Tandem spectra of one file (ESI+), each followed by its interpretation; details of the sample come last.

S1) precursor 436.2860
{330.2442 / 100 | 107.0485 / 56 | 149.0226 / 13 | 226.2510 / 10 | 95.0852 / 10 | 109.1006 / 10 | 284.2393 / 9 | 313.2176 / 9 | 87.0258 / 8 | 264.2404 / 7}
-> Tentative formulas, best first: C25H42NO3S+ (77% of fragment height). Top candidate: [M+H]+ of C25H41NO3S. Assuming C25H42NO3S+: peaks explained: 330.2442 C18H36NO2S+, 313.2176 C18H33O2S+, 284.2393 C17H34NS+, 226.2510 C15H32N+, 149.0226 C8H5O3+, 109.1006 C8H13+, 107.0485 C7H7O+, 95.0852 C7H11+, 87.0258 C4H7S+. tR 5.6 min.

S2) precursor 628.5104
{628.5121 / 100 = C36H70NO7+ precursor | 100.1115 / 77 = C6H14N+ | 83.0852 / 66 = C6H11+ | 89.0591 / 55 | 133.0849 / 38 | 153.1267 / 26 = C10H17O+ | 270.2411 / 17 = C16H32NO2+ | 415.2509 / 14 | 252.2300 / 13 = C16H30NO+ | 135.1158 / 12 = C10H15+}
-> Best ion formula, uncertain: C36H70NO7+. tR 5.6 min.

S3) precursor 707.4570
{595.4683 / 100 | 93.0693 / 39 = C7H9+ | 95.0849 / 38 = C7H11+ | 81.0695 / 34 = C6H9+ | 121.1004 / 26 = C9H13+ | 107.0849 / 24 = C8H11+ | 79.0539 / 24 = C6H7+ | 135.1159 / 21 = C10H15+ | 566.5185 / 18 | 261.2195 / 17 = C18H29O+}
-> Best ion formula, uncertain: C38H69NaO8P+. This ion alone may not settle the call. tR 5.6 min.

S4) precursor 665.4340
{665.4336 / 100 = C39H62NaO7+ precursor | 315.1917 / 24 = C18H28NaO3+ | 117.0901 / 12 = C6H13O2+ | 371.2160 / 11 = C21H32NaO4+ | 229.1429 / 5 = C12H21O4+ | 95.0847 / 5 = C7H11+ | 313.2728 / 4 = C19H37O3+ | 89.0590 / 4 | 115.0751 / 4 = C6H11O2+ | 373.2350 / 4 = C23H33O4+}
-> Best ion formula, uncertain: C39H62NaO7+. This ion alone may not settle the call. tR 5.6 min.

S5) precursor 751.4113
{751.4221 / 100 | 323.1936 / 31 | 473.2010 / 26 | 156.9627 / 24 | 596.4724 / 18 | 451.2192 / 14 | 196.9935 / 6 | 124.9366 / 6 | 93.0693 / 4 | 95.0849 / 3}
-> Small ions: 95.0849 C7H11+, 93.0693 C7H9+. tR 5.6 min.

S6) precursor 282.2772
{282.2772 / 100 = C18H36NO+ precursor | 97.1005 / 44 = C7H13+ | 83.0851 / 43 = C6H11+ | 247.2405 / 36 = C18H31+ | 265.2509 / 31 = C18H33O+ | 81.0695 / 27 = C6H9+ | 95.0849 / 27 = C7H11+ | 135.1158 / 25 = C10H15+ | 111.1161 / 24 = C8H15+ | 121.1003 / 20 = C9H13+}
-> A weak lead: FA 18:1 amide, C18H35NO, [M+H]+. tR 5.6 min.

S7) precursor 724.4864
{595.4681 / 100 | 93.0693 / 28 = C7H9+ | 81.0695 / 20 = C6H9+ | 95.0849 / 19 = C7H11+ | 121.1003 / 19 = C9H13+ | 79.0539 / 17 = C6H7+ | 107.0848 / 16 = C8H11+ | 135.1158 / 13 = C10H15+ | 109.1004 / 9 = C8H13+ | 91.0536 / 9 = C7H7+}
-> Best ion formula, uncertain: C40H71NO8P+. tR 5.6 min.

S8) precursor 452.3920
{89.0592 / 100 | 133.0851 / 56 | 435.3663 / 24 = C24H51O6+ | 239.1477 / 23 = C10H23O6+ | 85.1007 / 20 = C6H13+ | 177.1108 / 19 | 151.0956 / 7 = C6H15O4+ | 83.0852 / 6 = C6H11+ | 195.1214 / 4 = C8H19O5+ | 391.3377 / 4}
-> Tentatively CCCCCCCCCCCCCCOCCOCCOCCOCCOCCO or a related isomer (C24H50O6, [M+NH4]+). Class: Organooxygen compounds. tR 5.7 min.
Candidates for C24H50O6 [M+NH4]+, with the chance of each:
54% CCCCCCCCCCCCCCOCCOCCOCCOCCOCCO
46% none of these

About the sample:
Organism: Cucumis melo
Acquired on: Q Exactive
Preparation in this study: Radicles extracted with methanol; C18 UHPLC (Kinetex 50x2 mm) with water/acetonitrile + 0.1% formic acid gradient; Q-Exactive positive-mode data-dependent MS/MS.
Material: seed radicle
Treatment: TasA
Data set: Bacterized roots 3 (missing samples)
